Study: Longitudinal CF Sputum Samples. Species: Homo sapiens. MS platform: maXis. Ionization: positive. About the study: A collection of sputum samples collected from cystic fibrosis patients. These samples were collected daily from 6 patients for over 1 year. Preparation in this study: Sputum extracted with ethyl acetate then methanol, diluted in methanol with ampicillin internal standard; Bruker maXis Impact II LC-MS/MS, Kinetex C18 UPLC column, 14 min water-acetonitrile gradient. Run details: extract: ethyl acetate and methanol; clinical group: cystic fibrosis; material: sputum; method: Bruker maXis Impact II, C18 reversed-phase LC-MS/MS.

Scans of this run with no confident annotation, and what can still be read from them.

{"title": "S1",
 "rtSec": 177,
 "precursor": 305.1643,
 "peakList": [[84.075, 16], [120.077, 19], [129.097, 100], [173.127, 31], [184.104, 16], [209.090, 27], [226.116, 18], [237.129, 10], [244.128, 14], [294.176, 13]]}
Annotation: Best ion formula, uncertain: C20H21N2O+. This ion alone may not settle the call. Much of the strong signal is not assigned to this ion.

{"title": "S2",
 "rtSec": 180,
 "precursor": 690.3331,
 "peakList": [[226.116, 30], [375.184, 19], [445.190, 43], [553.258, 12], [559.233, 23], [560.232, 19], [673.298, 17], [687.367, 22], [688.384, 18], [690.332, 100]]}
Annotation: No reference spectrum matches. No formula scored well.

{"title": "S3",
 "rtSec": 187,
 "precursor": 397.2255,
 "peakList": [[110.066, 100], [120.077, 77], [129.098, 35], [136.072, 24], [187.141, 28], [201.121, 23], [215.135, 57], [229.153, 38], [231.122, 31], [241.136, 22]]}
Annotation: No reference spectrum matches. No formula scored well.

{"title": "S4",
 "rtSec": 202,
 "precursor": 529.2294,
 "peakList": [[110.066, 14], [120.077, 100, "C3H10N3O2+"], [121.080, 7], [166.083, 31], [207.110, 15], [215.138, 9, "C10H19N2O3+"], [217.081, 7, "C8H13N2O5+"], [249.122, 42, "C13H17N2O3+"], [253.116, 20, "C12H17N2O4+"], [277.116, 19]]}
Annotation: Likely formula C26H32N4O8 ([M+H]+, ion C26H33N4O8+). Estimated probability 0.87.
Structure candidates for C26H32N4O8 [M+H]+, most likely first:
- NC(Cc1ccccc1)C(=O)NC(CCC(=O)O)C(=O)NC(CO)C(=O)NC(Cc1ccccc1)C(=O)O (in silico): 0.19
- not listed: 0.81

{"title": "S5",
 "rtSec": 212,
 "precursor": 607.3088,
 "peakList": [[120.076, 45, "C3H10N3O2+"], [157.130, 56], [177.100, 68], [185.125, 65], [201.084, 80], [205.094, 69], [216.094, 34], [242.148, 100], [361.223, 41], [607.311, 28, "C28H43N6O9+ (precursor)"]]}
Annotation: Likely formula C28H42N6O9 ([M+H]+, ion C28H43N6O9+). Estimated probability 0.78.
Structure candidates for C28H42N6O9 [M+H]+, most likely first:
- CC(C)CC(NC(=O)C(C)N)C(=O)NCC(=O)NC(Cc1ccccc1)C(=O)NC(CCC(=O)O)C(=O)NC(C)C(=O)O (in silico): 0.11
- not listed: 0.89

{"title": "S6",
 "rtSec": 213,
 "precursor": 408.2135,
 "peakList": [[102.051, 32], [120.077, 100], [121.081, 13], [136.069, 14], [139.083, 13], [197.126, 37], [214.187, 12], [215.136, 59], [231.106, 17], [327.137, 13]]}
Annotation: Likely formula C20H29N3O6 ([M+H]+, ion C20H30N3O6+).

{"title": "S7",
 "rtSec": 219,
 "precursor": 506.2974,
 "peakList": [[120.076, 40, "C3H10N3O2+"], [136.072, 19, "C3H10N3O3+"], [166.084, 74], [171.110, 25], [185.162, 100], [213.157, 62], [229.152, 38], [237.120, 23], [270.178, 82], [271.182, 16]]}
Annotation: Likely formula C25H39N5O6 ([M+H]+, ion C25H40N5O6+). Estimated probability 0.88.

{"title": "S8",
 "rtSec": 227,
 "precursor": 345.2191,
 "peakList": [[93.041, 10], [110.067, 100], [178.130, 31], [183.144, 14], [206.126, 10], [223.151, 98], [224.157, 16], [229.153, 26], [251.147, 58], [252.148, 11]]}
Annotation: Probably not a sample metabolite as such: magnesium adduct ion, MgC13H34N2O5Na+. Estimated probability 0.51.

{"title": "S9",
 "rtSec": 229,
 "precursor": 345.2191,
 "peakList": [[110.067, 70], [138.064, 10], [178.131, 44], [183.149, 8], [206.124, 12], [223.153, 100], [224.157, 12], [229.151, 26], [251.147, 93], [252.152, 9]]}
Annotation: Probably not a sample metabolite as such: magnesium adduct ion, MgC13H34N2O5Na+. Estimated probability 0.51.

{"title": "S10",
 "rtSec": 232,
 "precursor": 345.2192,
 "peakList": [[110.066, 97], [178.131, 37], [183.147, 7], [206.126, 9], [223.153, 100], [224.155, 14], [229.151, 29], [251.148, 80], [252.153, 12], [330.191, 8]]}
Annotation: Probably not a sample metabolite as such: magnesium adduct ion, MgC13H34N2O5Na+. Estimated probability 0.51.

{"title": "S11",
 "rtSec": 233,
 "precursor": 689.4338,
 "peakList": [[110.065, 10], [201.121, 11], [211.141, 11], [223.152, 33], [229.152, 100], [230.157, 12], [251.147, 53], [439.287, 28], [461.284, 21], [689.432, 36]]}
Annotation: Likely formula C34H56N8O7 ([M+H]+, ion C34H57N8O7+). Estimated probability 0.94.
Structure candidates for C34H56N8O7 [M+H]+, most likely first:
- CC(C)CC(NC(=O)C1CCCN1C(=O)C(CC(C)C)NC(=O)C1CCCN1C(=O)C(CC(C)C)NC(=O)C(N)Cc1cnc[nH]1)C(=O)O: 0.28
- not listed: 0.72

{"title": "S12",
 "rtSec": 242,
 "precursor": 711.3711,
 "peakList": [[217.115, 99], [261.156, 13], [330.177, 25], [348.191, 19, "C18H26N3O4+"], [364.188, 14], [451.215, 13], [467.261, 18], [477.249, 46], [495.258, 23], [711.370, 100, "C36H51N6O9+ (precursor)"]]}
Annotation: Likely formula C36H50N6O9 ([M+H]+, ion C36H51N6O9+). Likely class: Polypeptides. A better scan would help confirm this. Estimated probability 0.89.

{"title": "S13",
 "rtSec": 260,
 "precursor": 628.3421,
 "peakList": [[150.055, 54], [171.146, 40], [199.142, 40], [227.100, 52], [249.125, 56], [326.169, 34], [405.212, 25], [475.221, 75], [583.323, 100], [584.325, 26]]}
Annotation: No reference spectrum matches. No formula scored well. Precursor loses CH3NO to 583.323.

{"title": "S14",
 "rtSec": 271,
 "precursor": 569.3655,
 "peakList": [[201.121, 37], [229.116, 45], [229.152, 100], [230.158, 15], [242.148, 23], [328.221, 11, "C16H30N3O4+"], [342.201, 18, "C16H28N3O5+"], [440.321, 19, "C22H42N5O4+"], [456.316, 13, "C22H42N5O5+"], [470.259, 14, "C21H36N5O7+ (C6H13N lost)"]]}
Annotation: Best ion formula, uncertain: C27H49N6O7+. A better scan would help confirm this. Estimated probability 0.80.

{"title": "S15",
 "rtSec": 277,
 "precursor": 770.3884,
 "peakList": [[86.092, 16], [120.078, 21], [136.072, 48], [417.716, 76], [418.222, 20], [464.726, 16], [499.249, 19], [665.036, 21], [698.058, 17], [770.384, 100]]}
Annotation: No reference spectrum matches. No formula scored well.

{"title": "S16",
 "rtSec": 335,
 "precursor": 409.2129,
 "peakList": [[121.036, 10], [122.053, 11], [151.082, 9], [166.089, 10], [172.035, 60], [173.039, 9], [190.048, 100, "C10H8NO3+"], [191.047, 14], [335.138, 10, "C20H19N2O3+ (C4H10O lost)"], [336.136, 14]]}
Annotation: Likely formula C24H28N2O4 ([M+H]+, ion C24H29N2O4+). A better scan would help confirm this. Estimated probability 0.74.

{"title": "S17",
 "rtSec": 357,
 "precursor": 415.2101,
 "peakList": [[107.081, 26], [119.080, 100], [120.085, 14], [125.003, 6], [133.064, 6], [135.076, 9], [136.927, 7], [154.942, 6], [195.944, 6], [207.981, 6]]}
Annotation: Likely formula C24H30O6 ([M+H]+, ion C24H31O6+). Much of the strong signal is not assigned to this ion.

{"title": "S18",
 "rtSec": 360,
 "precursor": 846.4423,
 "peakList": [[119.083, 38], [120.084, 9], [184.075, 6], [235.118, 7, "C10H19O6+"], [415.211, 48, "C24H31O6+"], [437.193, 100], [523.264, 6, "C31H39O7+"], [605.549, 7], [660.596, 6], [692.064, 6]]}
Annotation: [2M+NH4]+ of C24H30O6; a weak lead is Austinoneol, C=C1C2(C)CC3=C(C)C4(C=CC(=O)OC4(C)C)CCC3(C)C1(C(=O)OC)C(=O)C2O or something close to it. This ion alone may not settle the call. Estimated probability 0.52.

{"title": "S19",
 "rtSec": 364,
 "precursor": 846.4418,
 "peakList": [[119.081, 39], [120.084, 7], [135.077, 22], [281.140, 17], [282.142, 5], [415.209, 100, "C24H31O6+"], [416.213, 17], [417.217, 5], [437.193, 84]]}
Annotation: [2M+NH4]+ of C24H30O6; a weak lead is Austinoneol, C=C1C2(C)CC3=C(C)C4(C=CC(=O)OC4(C)C)CCC3(C)C1(C(=O)OC)C(=O)C2O or something close to it. This ion alone may not settle the call. Estimated probability 0.51.

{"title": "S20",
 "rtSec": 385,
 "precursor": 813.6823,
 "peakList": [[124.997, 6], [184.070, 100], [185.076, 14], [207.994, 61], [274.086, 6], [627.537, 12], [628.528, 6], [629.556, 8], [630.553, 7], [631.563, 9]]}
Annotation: Ion formula C47H94N2O6P+; adduct and structure open.

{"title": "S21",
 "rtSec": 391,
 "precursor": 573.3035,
 "peakList": [[98.980, 4], [155.006, 12], [261.035, 4], [313.272, 100, "C19H37O3+"], [314.277, 28], [335.077, 3]]}
Annotation: Tentatively the lipid LPI 16:0 (C25H49O12P, [M+H]+). A better scan would help confirm this. Estimated probability 0.57.

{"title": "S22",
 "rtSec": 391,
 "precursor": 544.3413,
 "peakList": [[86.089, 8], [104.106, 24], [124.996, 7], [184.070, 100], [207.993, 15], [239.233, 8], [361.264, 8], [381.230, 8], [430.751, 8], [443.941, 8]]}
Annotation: Likely formula C28H50NO7P ([M+H]+, ion C28H51NO7P+).

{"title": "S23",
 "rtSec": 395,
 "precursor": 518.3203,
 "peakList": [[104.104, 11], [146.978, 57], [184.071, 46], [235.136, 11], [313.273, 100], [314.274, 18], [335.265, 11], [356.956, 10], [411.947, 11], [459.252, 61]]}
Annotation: Likely the lipid LPC 16:0 (C24H50NO7P, [M+Na]+).

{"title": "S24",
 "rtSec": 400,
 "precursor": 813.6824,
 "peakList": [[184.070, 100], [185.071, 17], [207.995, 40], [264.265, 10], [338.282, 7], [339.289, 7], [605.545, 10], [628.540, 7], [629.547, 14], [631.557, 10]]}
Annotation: Ion formula C47H94N2O6P+; adduct and structure open.

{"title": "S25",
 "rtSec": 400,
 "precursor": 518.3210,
 "peakList": [[86.088, 3], [104.101, 23], [105.104, 4], [146.979, 15], [313.269, 21], [314.273, 3], [459.245, 100, "C21H41NaO7P+ (C3H9N lost)"], [460.248, 16], [478.332, 4, "C24H49NO6P+ (HNaO lost)"], [518.321, 9, "C24H50NNaO7P+ (precursor)"]]}
Annotation: Likely the lipid LPC 16:0 (C24H50NO7P, [M+Na]+). Estimated probability 0.83.

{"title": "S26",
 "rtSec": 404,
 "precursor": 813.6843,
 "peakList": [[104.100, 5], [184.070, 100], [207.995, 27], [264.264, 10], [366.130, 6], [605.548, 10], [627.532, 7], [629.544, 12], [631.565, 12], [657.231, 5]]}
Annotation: Best ion formula, uncertain: C47H94N2O6P+.

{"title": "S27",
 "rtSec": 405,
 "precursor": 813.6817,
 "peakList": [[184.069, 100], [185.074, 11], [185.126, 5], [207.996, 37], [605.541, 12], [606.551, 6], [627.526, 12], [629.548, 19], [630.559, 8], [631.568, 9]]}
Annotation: Ion formula C47H94N2O6P+; adduct and structure open.

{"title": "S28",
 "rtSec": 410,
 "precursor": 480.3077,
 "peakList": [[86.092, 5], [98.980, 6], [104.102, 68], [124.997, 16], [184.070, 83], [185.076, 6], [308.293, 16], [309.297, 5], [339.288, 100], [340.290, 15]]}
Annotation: Ion formula C23H47NO7P+; adduct and structure open. A better scan would help confirm this.

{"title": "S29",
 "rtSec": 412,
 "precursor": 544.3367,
 "peakList": [[104.102, 33], [119.083, 6], [146.976, 14], [339.290, 26, "C21H39O3+"], [361.273, 5], [485.265, 100, "C23H43NaO7P+ (C3H9N lost)"], [486.267, 38], [505.344, 6], [522.349, 6], [544.338, 17, "C26H52NNaO7P+ (precursor)"]]}
Annotation: Likely formula C26H52NO7P ([M+Na]+, ion C26H52NNaO7P+). Likely class: Glycerophospholipids. Estimated probability 0.94.

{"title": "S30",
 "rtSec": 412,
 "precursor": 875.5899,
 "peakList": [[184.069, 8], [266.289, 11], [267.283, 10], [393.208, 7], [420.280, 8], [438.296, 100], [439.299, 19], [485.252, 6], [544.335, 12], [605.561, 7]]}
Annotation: Best ion formula, uncertain: C42H89N2O12P2+. This ion alone may not settle the call. Estimated probability 0.72.
